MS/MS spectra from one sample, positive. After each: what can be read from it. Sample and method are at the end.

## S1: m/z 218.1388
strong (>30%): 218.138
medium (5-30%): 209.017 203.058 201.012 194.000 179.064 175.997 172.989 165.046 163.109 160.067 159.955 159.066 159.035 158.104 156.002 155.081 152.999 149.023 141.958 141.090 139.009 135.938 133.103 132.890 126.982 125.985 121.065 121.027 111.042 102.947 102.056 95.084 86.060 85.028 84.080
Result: Ion formula C10H20NO4+; adduct and structure open. Elutes at 0.7 min.

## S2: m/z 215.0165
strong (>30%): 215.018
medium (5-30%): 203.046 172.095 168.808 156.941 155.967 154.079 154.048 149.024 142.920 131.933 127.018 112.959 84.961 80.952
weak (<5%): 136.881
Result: Likely inorganic or metal-containing ion. Elutes at 0.4 min.

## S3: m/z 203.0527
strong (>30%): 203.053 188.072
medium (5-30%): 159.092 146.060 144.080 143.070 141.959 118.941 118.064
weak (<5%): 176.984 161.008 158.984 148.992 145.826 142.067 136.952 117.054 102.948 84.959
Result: Probably not a sample metabolite as such: calcium adduct ion, CaC6H15N2OS+. Elutes at 0.6 min.

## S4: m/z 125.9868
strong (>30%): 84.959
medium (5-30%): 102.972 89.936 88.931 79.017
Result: Likely inorganic or metal-containing ion. Elutes at 0.7 min.

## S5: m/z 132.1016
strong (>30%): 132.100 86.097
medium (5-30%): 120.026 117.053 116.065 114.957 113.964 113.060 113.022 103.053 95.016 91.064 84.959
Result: C6H14NO2+; most likely C6H13NO2 as [M+H]+. No structure assigned. Likely class: Carboxylic acids and derivatives. This scan alone may not settle the call. Elutes at 1.0 min.
Possible structures for C6H13NO2 [M+H]+ (probability): 16% Leucine, CC(C)CC(N)C(=O)O; 3% Isoleucine, CCC(C)C(N)C(=O)O; 81% not listed
Annotated peaks: 86.097 = C5H12N+

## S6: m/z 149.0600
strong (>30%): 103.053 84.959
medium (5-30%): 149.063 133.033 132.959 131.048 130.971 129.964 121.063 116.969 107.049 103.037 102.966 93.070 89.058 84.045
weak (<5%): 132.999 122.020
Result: Ion formula C9H9O2+; adduct and structure open. This scan alone may not settle the call. Some main peaks are unassigned, so the spectrum may be mixed. Elutes at 1.0 min.

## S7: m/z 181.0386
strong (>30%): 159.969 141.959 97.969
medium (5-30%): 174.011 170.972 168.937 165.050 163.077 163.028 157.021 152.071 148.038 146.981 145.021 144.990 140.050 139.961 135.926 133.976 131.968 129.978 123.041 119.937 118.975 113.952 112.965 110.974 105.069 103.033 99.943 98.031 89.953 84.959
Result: Likely inorganic or metal-containing ion. Elutes at 1.1 min.

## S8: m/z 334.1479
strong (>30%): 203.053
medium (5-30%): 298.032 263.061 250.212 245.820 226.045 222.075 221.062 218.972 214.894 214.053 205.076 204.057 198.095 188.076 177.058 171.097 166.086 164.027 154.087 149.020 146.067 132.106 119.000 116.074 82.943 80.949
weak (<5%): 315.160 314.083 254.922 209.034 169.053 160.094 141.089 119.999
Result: C18H24NO3S+; most likely C18H23NO3S as [M+H]+. No structure assigned. This scan alone may not settle the call. Elutes at 0.6 min.
Annotated peaks: 221.062 = C12H13O2S+; 214.053 = C9H12NO3S+; 203.053 = C12H11OS+; 198.095 = C10H16NOS+; 177.058 = C7H13O3S+; 166.086 = C9H12NO2+; 154.087 = C8H12NO2+

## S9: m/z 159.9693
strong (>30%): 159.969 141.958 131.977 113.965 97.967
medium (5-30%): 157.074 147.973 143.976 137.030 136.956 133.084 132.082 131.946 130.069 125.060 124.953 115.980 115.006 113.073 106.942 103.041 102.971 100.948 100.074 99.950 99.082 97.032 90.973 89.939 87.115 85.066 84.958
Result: Likely inorganic or metal-containing ion. Elutes at 0.9 min.

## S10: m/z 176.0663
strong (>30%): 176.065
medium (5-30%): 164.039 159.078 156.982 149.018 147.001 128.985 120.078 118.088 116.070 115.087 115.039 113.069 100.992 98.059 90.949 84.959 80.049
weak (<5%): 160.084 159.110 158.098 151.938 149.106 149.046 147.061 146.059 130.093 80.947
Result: Low-mass fragments fit 115.039 C5H7O3+, 80.049 C5H6N+. Formula: undetermined. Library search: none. Elutes at 0.4 min.

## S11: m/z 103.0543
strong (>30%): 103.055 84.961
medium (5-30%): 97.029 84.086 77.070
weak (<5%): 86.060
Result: Best ion formula, uncertain: C8H7+. May be an in-source fragment. Elutes at 0.9 min.

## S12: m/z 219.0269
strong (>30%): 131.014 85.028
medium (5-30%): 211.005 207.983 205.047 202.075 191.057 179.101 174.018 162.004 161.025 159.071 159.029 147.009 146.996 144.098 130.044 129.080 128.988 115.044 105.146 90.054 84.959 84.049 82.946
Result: Low-mass fragments fit 85.028 C4H5O2+. Formula: undetermined. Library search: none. Elutes at 0.4 min.

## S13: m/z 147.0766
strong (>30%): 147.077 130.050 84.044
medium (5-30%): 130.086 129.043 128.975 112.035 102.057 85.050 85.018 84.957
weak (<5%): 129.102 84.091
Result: [M+H]+ of C5H10N2O3, probably Glutamine, NC(=O)CCC(N)C(=O)O. Likely class: Carboxylic acids and derivatives. This scan alone may not settle the call. Elutes at 0.5 min.
Possible structures for C5H10N2O3 [M+H]+ (probability): 75% Glutamine, NC(=O)CCC(N)C(=O)O; 25% not listed
Annotated peaks: 147.077 = C5H11N2O3+ (precursor); 130.050 = C5H8NO3+; 84.044 = C4H6NO+

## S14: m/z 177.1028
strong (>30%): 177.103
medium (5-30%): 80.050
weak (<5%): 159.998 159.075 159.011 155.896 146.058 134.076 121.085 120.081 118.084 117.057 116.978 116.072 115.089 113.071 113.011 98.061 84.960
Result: C10H13N2O+; most likely C10H12N2O as [M+H]+. No structure assigned. Elutes at 0.3 min.

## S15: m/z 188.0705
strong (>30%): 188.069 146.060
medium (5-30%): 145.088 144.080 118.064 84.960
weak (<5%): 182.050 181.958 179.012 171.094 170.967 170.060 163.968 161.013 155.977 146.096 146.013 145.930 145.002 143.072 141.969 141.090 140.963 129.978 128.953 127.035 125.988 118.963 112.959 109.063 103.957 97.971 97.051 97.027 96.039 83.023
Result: Losses from the precursor: C2H2O to 146.060, CO2 to 144.080. Low-mass fragments fit 144.080 C10H10N+, 97.051 C3H5N4+. Formula: undetermined. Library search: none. Elutes at 0.7 min.

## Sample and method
Organism: Homo sapiens
Instrument: maXis 4G
Preparation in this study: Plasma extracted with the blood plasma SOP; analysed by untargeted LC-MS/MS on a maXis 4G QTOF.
Run details: material: blood plasma; clinical group: healthy
Title: Nobel twin study blood plasma
